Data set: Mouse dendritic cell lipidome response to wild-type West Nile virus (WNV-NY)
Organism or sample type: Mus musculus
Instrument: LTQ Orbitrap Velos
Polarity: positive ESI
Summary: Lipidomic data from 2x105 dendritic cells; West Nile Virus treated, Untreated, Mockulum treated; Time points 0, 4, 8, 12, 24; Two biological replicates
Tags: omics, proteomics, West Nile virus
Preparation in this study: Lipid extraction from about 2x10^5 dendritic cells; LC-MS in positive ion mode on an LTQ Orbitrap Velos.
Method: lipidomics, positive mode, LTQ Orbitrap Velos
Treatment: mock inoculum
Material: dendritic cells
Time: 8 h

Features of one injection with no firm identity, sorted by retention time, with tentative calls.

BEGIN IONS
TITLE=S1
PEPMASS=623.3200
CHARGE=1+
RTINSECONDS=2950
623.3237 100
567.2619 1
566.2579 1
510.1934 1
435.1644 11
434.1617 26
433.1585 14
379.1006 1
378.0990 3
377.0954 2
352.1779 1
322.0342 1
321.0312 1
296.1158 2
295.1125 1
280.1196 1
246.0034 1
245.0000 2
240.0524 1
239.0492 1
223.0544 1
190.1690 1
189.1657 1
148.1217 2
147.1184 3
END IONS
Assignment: Best ion formula, uncertain: C33H51O7P2+. The selected precursor is its M+2 isotope peak.

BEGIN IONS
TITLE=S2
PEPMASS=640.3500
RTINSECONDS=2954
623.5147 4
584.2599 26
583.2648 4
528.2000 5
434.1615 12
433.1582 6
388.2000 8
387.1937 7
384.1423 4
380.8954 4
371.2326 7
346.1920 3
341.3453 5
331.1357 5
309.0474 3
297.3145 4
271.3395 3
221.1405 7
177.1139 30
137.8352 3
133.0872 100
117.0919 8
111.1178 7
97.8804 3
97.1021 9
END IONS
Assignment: Small ions: 111.1178 C8H15+, 97.1021 C7H13+. Formula: undetermined. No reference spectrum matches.

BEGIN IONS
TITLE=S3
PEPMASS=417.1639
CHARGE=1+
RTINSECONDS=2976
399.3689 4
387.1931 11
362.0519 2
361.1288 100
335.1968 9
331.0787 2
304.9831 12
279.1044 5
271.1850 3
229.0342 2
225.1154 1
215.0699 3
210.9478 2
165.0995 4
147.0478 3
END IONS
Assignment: Composition C19H31O6P2+; not identified further. A better scan would help confirm this. Much of the strong signal is not assigned to this ion.

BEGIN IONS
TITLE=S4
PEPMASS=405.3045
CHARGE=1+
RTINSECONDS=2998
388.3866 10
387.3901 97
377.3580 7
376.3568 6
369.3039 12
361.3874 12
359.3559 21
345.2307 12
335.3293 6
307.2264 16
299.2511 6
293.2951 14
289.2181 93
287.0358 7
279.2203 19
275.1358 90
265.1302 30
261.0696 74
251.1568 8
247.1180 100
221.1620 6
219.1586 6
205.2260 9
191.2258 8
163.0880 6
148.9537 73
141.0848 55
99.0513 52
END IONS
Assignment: Best ion formula, uncertain: C25H41O4+. A better scan would help confirm this. Much of the strong signal is not assigned to this ion.

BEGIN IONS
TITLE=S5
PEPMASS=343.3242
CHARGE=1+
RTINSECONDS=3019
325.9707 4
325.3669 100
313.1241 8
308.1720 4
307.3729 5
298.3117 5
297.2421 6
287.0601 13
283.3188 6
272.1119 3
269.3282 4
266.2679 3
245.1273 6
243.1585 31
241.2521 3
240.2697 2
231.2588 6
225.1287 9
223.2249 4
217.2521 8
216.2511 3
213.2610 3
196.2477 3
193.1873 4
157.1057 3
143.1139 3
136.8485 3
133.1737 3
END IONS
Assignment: Best ion formula, uncertain: C21H43O3+. A better scan would help confirm this. Much of the strong signal is not assigned to this ion.

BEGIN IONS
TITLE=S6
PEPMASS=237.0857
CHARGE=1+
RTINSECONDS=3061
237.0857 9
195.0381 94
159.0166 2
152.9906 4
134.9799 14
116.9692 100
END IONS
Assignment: Likely calcium adduct ion: CaC8H21O3S+.

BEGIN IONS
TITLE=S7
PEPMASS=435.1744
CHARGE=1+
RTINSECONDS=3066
435.1688 7
417.1634 3
379.1107 8 C15H25O7P2+ (loss of C4H8)
361.1007 1
359.0632 4
244.9998 2
229.0049 100 C5H11O6P2+
215.0853 3
198.9934 2
183.0436 75
165.0329 31 C5H10O4P+
159.0222 2
147.1182 1
147.0221 5 C5H8O3P+
135.0220 2
117.0112 13
98.9853 6 H4O4P+
END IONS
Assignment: Likely formula C19H32O7P2 ([M+H]+, ion C19H33O7P2+).
Structure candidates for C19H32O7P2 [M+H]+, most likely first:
CC(C)(C)c1ccc(OP2OCC(CO)(COP(O)O)CO2)c(C(C)(C)C)c1 (in silico): 0.18
something else: 0.82

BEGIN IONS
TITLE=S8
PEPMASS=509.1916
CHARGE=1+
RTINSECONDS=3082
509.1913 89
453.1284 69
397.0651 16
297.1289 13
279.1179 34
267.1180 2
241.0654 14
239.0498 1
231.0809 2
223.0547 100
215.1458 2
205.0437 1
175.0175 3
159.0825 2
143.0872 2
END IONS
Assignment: Reads as metal adduct ion.

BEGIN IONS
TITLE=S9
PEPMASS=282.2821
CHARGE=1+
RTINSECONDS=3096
282.2822 88 C18H36NO+ (precursor)
265.2555 38 C18H33O+ (loss of NH3)
247.2446 60 C18H31+ (loss of H2O + NH3)
191.1816 12
177.1657 17
170.1557 12 C10H20NO+ (loss of C8H16)
163.1500 26
156.1400 16 C9H18NO+ (loss of C9H18)
153.1289 14 C10H17O+ (loss of C8H19N)
149.1341 44 C11H17+ (loss of C7H19NO)
142.1242 22 C8H16NO+ (loss of C10H20)
139.1131 24 C9H15O+ (loss of C9H21N)
135.1182 51 C10H15+ (loss of C8H21NO)
128.1084 37 C7H14NO+ (loss of C11H22)
125.1339 12 C9H17+ (loss of C9H19NO)
125.0974 27 C8H13O+ (loss of C10H23N)
123.1181 21 C9H15+ (loss of C9H21NO)
121.1025 44 C9H13+ (loss of C9H23NO)
114.0926 62 C6H12NO+ (loss of C12H24)
111.1181 57 C8H15+ (loss of C10H21NO)
111.0817 34 C7H11O+ (loss of C11H25N)
109.1024 43 C8H13+ (loss of C10H23NO)
107.0867 29 C8H11+ (loss of C10H25NO)
100.0768 51 C5H10NO+ (loss of C13H26)
97.1023 100 C7H13+ (loss of C11H23NO)
97.0659 30 C6H9O+ (loss of C12H27N)
95.0866 62 C7H11+ (loss of C11H25NO)
93.0710 19 C7H9+ (loss of C11H27NO)
END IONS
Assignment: A weak lead: FA 18:1 amide, C18H35NO, [M+H]+.

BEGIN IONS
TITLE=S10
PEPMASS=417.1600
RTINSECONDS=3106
417.1630 100 C19H31O6P2+ (precursor)
387.1525 7 C18H29O5P2+ (loss of CH2O)
361.1002 23 C15H23O6P2+ (loss of C4H8)
353.1912 1
331.0890 5 C14H21O5P2+ (loss of C5H10O)
305.0367 4 C11H15O6P2+ (loss of C8H16)
279.1168 1
271.2086 1
229.0048 7 C5H11O6P2+ (loss of C14H20)
223.0532 1
215.1448 1
215.0847 2 C10H16O3P+
210.9940 3 C5H9O5P2+
199.0473 2
189.1653 1
181.0362 1
165.0328 10
159.0222 1
147.1183 4 C11H15+
147.0220 8 C5H8O3P+
117.0112 38
END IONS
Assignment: Likely formula C19H30O6P2 ([M+H]+, ion C19H31O6P2+). A better scan would help confirm this.
Structure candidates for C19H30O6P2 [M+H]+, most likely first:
CC(C)(C)c1ccc(OP2OCC3(COP(O)OC3)CO2)c(C(C)(C)C)c1: 0.45
something else: 0.55

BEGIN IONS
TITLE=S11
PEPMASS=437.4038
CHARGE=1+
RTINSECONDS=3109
365.3449 8 C24H45O2+ (loss of C4H8O)
347.3339 20 C24H43O+ (loss of C4H10O2)
337.3499 18 C23H45O+ (loss of C5H8O2)
329.3231 11
319.3390 13 C23H43+ (loss of C5H10O3)
169.1605 10 C11H21O+
165.1655 12 C12H21+
163.1499 14 C12H19+
161.1339 8 C12H17+
153.1288 10 C10H17O+
151.1496 16 C11H19+
149.1340 17 C11H17+
147.1183 9 C11H15+
141.1290 9 C9H17O+
137.1337 23 C10H17+
135.1182 24 C10H15+
127.1129 8 C8H15O+
125.1338 16 C9H17+
125.0972 9 C8H13O+
123.1181 49 C9H15+
121.1024 23 C9H13+
113.0972 11 C7H13O+
111.1180 60 C8H15+
109.1023 76 C8H13+
107.0866 13 C8H11+
99.0816 11 C6H11O+
97.1022 100 C7H13+
95.0866 92 C7H11+
END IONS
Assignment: Best ion formula, uncertain: C28H53O3+.

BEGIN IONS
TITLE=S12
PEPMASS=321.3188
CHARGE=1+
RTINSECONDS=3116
321.3185 100 C22H41O+ (precursor)
303.3081 23 C22H39+ (loss of H2O)
241.0649 7
227.0495 4
223.0544 15
177.1661 3 C13H21+ (loss of C9H20O)
175.0173 9
165.0330 4
163.1499 5 C12H19+ (loss of C10H22O)
159.0822 4
151.1495 2 C11H19+ (loss of C11H22O)
149.1341 8 C11H17+ (loss of C11H24O)
147.0221 10
141.0714 4
137.1339 6 C10H17+ (loss of C12H24O)
135.1184 11 C10H15+ (loss of C12H26O)
125.1339 5 C9H17+ (loss of C13H24O)
123.1182 11 C9H15+ (loss of C13H26O)
121.1026 8 C9H13+
117.0112 5
111.1181 16 C8H15+
111.0818 5 C7H11O+
109.1024 18 C8H13+
107.0867 3 C8H11+
97.1023 24 C7H13+
97.0659 4 C6H9O+
95.0866 21 C7H11+
93.0710 3 C7H9+
END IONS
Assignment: Best ion formula, uncertain: C22H41O+.

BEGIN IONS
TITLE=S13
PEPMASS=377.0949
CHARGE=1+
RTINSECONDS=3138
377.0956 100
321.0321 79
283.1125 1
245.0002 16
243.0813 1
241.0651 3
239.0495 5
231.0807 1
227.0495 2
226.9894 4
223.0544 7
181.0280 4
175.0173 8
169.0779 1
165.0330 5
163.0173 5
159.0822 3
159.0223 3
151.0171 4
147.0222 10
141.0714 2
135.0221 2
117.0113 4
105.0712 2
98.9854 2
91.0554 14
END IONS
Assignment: Reads as metal adduct ion.

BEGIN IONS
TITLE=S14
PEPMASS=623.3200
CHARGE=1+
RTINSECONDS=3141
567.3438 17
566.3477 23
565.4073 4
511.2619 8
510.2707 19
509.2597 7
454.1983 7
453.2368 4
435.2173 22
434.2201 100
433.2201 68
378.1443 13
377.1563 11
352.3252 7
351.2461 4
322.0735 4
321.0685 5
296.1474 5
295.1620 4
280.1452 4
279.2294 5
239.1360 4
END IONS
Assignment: Best ion formula, uncertain: C33H51O7P2+. The selected precursor is its M+2 isotope peak.

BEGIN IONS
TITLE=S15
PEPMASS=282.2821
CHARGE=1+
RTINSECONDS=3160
282.2824 100 C18H36NO+ (precursor)
265.2557 36 C18H33O+ (loss of NH3)
247.2448 49 C18H31+ (loss of H2O + NH3)
191.1815 8
177.1657 10
170.1556 8 C10H20NO+ (loss of C8H16)
163.1499 14
156.1400 10 C9H18NO+ (loss of C9H18)
153.1290 8 C10H17O+ (loss of C8H19N)
149.1341 22 C11H17+ (loss of C7H19NO)
142.1242 14 C8H16NO+ (loss of C10H20)
139.1132 11 C9H15O+ (loss of C9H21N)
135.1183 27 C10H15+ (loss of C8H21NO)
128.1084 21 C7H14NO+ (loss of C11H22)
125.1339 7 C9H17+ (loss of C9H19NO)
125.0975 13 C8H13O+ (loss of C10H23N)
123.1182 11 C9H15+ (loss of C9H21NO)
121.1025 22 C9H13+ (loss of C9H23NO)
114.0926 32 C6H12NO+ (loss of C12H24)
111.1181 27 C8H15+ (loss of C10H21NO)
111.0817 15 C7H11O+ (loss of C11H25N)
109.1024 21 C8H13+ (loss of C10H23NO)
107.0869 11 C8H11+ (loss of C10H25NO)
100.0769 20 C5H10NO+ (loss of C13H26)
97.1023 44 C7H13+ (loss of C11H23NO)
97.0660 13 C6H9O+ (loss of C12H27N)
95.0866 24 C7H11+ (loss of C11H25NO)
93.0711 6 C7H9+ (loss of C11H27NO)
END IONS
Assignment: A weak lead: FA 18:1 amide, C18H35NO, [M+H]+.

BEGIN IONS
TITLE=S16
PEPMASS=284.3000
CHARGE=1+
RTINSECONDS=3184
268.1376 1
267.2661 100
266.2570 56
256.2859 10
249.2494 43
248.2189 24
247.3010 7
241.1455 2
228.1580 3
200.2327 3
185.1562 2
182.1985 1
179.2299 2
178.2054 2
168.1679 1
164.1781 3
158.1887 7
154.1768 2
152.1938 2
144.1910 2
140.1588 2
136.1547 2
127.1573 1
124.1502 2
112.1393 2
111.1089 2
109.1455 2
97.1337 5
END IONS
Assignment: Best ion formula, uncertain: C18H38NO+. Much of the strong signal is not assigned to this ion.

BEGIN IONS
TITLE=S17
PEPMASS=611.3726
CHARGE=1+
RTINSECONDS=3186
611.3748 2 C40H52O3P+ (precursor)
555.3082 31 C36H44O3P+ (loss of C4H8)
499.2454 100 C32H36O3P+ (loss of C8H16)
443.1819 11 C28H28O3P+ (loss of C12H24)
356.0740 2
355.0738 1
END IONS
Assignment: Best ion formula, uncertain: C40H52O3P+.
Structure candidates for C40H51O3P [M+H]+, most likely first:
CC(C)(C)c1ccc(OP(Oc2ccc(-c3ccccc3)cc2)Oc2ccc(C(C)(C)C)cc2C(C)(C)C)c(C(C)(C)C)c1 (in silico): 0.10
something else: 0.90

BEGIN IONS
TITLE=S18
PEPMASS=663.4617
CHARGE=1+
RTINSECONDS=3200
663.4542 2 C42H64O4P+ (precursor)
607.3974 30 C38H56O4P+ (loss of C4H8)
551.3342 87 C34H48O4P+ (loss of C8H16)
495.2715 100 C30H40O4P+ (loss of C12H24)
439.2077 11 C26H32O4P+
END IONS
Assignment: Likely Tris(2,4-di-tert-butylphenyl)phosphate, CC(C)(C)c1ccc(OP(=O)(Oc2ccc(C(C)(C)C)cc2C(C)(C)C)Oc2ccc(C(C)(C)C)cc2C(C)(C)C)c(C(C)(C)C)c1 (C42H63O4P, [M+H]+). Likely class: Organic phosphoric acids and derivatives.
Structure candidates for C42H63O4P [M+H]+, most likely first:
Tris(2,4-di-tert-butylphenyl)phosphate, CC(C)(C)c1ccc(OP(=O)(Oc2ccc(C(C)(C)C)cc2C(C)(C)C)Oc2ccc(C(C)(C)C)cc2C(C)(C)C)c(C(C)(C)C)c1: 0.80
tris(3,5-ditert-butylphenyl) phosphate, CC(C)(C)c1cc(OP(=O)(Oc2cc(C(C)(C)C)cc(C(C)(C)C)c2)Oc2cc(C(C)(C)C)cc(C(C)(C)C)c2)cc(C(C)(C)C)c1: 0.04
something else: 0.16

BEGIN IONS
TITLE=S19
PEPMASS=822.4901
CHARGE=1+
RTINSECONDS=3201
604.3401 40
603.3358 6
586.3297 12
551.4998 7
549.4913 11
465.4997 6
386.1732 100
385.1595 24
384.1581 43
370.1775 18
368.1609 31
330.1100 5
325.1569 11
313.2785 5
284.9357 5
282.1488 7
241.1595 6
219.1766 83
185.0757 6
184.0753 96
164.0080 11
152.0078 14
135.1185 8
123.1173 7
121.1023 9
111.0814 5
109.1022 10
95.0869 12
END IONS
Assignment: Small ions: 135.1185 C10H15+, 95.0869 C7H11+. Formula: undetermined. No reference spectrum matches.
